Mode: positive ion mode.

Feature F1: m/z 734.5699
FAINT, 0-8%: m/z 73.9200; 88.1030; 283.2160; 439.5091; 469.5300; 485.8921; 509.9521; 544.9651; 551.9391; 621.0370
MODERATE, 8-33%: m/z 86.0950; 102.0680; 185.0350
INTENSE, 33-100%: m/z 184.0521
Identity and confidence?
Tentatively the lipid PC 32:0 (C40H80NO8P, [M+H]+). It comes off at 53.9 min.
Annotated peaks: 185.0350 C8H10O3P+

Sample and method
Organism or sample type: Homo sapiens
MS platform: Orbitrap Eclipse
Method: MS/MS in quadrupole linear ion trap
Material: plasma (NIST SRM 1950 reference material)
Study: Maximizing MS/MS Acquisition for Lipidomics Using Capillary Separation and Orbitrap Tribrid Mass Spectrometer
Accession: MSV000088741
